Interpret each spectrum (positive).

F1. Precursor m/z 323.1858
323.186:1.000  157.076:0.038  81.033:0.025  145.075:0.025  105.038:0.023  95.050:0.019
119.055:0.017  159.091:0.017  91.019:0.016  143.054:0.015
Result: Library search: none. No formula scored well. Low-mass fragments fit 157.076 C10H9N2+. Eluted at 6.5 min.

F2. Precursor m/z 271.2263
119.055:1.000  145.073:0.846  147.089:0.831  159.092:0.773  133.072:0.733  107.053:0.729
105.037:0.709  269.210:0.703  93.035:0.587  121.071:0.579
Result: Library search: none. No formula scored well. Eluted at 7.2 min.

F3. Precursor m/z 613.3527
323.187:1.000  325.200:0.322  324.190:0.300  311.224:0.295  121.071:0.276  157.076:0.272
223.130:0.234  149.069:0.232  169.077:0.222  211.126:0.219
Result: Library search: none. No formula scored well. Low-mass fragments fit 157.076 C10H9N2+. Eluted at 6.9 min.

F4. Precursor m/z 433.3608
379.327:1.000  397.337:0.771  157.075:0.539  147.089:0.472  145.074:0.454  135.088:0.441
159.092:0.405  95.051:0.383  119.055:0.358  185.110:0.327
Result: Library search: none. No formula scored well. Eluted at 6.2 min.

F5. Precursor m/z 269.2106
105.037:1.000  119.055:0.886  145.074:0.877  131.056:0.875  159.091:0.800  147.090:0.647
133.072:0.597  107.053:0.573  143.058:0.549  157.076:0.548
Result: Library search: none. No formula scored well. Eluted at 6.6 min.

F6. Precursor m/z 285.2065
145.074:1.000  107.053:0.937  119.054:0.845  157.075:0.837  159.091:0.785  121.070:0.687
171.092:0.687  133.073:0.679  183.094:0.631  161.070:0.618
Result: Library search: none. No formula scored well. Eluted at 6.8 min.

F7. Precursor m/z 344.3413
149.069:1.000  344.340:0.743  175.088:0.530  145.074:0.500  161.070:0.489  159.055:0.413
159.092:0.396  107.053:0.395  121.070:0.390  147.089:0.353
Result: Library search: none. No formula scored well. Eluted at 6.7 min.

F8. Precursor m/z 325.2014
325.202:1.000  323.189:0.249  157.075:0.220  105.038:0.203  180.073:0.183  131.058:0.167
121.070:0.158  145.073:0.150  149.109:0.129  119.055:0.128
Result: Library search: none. No formula scored well. Eluted at 5.9 min.

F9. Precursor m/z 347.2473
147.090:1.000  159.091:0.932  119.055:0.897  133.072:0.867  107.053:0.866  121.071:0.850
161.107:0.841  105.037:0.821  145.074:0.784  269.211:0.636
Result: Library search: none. No formula scored well. Low-mass fragments fit 161.107 C10H13N2+. Eluted at 6.6 min.

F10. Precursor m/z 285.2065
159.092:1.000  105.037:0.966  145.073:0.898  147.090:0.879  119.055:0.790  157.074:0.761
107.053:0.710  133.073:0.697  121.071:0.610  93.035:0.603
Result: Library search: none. No formula scored well. Eluted at 7.2 min.

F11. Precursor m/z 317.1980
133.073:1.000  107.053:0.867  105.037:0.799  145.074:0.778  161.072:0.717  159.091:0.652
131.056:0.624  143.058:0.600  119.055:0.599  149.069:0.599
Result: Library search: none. No formula scored well. Eluted at 6.8 min.

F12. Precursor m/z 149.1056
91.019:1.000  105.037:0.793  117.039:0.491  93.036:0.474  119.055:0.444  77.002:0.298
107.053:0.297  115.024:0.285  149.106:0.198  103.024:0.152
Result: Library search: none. No formula scored well. Eluted at 6.9 min.

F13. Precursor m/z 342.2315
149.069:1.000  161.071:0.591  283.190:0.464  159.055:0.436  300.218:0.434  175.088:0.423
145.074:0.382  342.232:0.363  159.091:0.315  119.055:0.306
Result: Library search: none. No formula scored well. Eluted at 6.8 min.

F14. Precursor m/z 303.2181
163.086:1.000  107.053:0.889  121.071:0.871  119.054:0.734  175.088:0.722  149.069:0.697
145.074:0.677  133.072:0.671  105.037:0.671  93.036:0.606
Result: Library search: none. No formula scored well. Eluted at 6.4 min.

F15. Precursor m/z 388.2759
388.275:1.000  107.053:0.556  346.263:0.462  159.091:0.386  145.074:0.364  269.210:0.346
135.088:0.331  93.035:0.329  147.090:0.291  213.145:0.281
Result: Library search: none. No formula scored well. Eluted at 6.6 min.

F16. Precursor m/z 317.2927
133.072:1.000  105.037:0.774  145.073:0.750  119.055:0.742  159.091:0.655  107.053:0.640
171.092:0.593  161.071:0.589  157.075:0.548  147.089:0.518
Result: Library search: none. No formula scored well. Eluted at 6.6 min.

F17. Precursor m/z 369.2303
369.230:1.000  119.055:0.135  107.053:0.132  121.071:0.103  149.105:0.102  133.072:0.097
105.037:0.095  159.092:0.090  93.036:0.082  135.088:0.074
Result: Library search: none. No formula scored well. Eluted at 6.6 min.

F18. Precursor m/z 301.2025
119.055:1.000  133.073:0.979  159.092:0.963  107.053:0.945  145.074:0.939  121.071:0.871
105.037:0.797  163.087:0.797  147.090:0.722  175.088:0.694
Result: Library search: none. No formula scored well. Eluted at 6.0 min.

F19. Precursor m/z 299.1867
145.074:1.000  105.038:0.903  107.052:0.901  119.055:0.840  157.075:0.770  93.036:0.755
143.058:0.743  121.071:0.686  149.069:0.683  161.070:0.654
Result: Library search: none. No formula scored well. Eluted at 6.0 min.

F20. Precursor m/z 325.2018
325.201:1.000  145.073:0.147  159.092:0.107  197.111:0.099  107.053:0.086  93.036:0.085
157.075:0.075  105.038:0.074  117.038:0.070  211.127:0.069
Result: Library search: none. No formula scored well. Eluted at 6.4 min.

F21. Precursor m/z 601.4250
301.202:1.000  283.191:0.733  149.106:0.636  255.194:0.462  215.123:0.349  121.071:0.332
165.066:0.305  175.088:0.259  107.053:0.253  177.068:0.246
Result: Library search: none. No formula scored well. Eluted at 6.5 min.

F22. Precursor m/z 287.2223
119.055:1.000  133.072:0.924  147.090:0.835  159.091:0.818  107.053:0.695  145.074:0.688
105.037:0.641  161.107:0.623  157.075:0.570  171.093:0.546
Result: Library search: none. No formula scored well. Low-mass fragments fit 161.107 C10H13N2+. Eluted at 5.8 min.

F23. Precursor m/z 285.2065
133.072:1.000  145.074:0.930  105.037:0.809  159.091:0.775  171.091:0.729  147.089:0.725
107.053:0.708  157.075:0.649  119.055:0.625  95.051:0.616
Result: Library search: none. No formula scored well. Eluted at 6.2 min.

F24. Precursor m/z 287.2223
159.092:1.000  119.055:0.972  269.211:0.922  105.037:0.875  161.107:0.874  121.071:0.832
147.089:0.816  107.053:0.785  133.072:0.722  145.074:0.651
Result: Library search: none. No formula scored well. Precursor loses H2O to 269.211. Eluted at 7.1 min.

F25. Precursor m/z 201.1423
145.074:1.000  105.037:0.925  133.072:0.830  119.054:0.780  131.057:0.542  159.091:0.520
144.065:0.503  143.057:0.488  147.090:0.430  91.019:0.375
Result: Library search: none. No formula scored well. Eluted at 6.9 min.

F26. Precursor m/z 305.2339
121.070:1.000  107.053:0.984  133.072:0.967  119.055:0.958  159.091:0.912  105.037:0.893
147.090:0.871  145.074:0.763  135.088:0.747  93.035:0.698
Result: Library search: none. No formula scored well. Eluted at 6.0 min.

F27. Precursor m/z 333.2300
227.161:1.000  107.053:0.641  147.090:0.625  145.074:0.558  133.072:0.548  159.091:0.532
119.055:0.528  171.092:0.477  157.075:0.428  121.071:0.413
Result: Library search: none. No formula scored well. Eluted at 6.1 min.

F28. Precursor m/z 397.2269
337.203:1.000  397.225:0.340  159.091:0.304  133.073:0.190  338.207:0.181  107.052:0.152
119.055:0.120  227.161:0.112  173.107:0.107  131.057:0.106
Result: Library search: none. No formula scored well. Eluted at 7.0 min.

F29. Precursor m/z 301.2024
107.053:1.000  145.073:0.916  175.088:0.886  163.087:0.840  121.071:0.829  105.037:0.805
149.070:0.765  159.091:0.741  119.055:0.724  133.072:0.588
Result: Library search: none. No formula scored well. Eluted at 7.1 min.

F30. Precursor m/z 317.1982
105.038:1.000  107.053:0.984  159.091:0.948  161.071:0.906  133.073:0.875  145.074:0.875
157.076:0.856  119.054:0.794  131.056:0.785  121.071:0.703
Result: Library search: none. No formula scored well. Low-mass fragments fit 157.076 C10H9N2+. Eluted at 7.2 min.

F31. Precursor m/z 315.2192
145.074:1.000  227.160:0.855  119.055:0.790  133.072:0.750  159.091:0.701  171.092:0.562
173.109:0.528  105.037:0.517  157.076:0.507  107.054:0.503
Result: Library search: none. No formula scored well. Low-mass fragments fit 157.076 C10H9N2+. Eluted at 6.3 min.

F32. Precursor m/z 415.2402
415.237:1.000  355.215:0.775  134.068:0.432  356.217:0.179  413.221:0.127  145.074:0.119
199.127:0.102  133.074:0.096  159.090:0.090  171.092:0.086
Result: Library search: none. No formula scored well. Eluted at 5.8 min.

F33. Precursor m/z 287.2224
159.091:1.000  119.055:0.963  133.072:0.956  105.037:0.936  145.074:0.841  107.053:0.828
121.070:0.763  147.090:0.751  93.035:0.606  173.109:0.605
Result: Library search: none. No formula scored well. Eluted at 6.6 min.

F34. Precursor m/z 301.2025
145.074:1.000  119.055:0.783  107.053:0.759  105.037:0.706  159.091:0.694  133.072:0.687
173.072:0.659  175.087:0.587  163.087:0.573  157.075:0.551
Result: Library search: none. No formula scored well. Eluted at 6.4 min.

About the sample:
Sample origin: Sarcophyton glaucum
MS platform: maXis
Study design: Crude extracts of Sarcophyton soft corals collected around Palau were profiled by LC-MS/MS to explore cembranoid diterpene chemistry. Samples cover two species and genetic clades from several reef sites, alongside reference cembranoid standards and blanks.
Material: soft coral crude extract
Strain: S. glaucum clade D
Method: C18 reverse phase, ESI positive, maXis
Latitude and longitude as deposited: 7.08 N, 134.26 E
Extract: dichloromethane-methanol (1:1)
Setting: Turtle Cove
Dataset: Sarcophyton coral samples from Palau
Tags: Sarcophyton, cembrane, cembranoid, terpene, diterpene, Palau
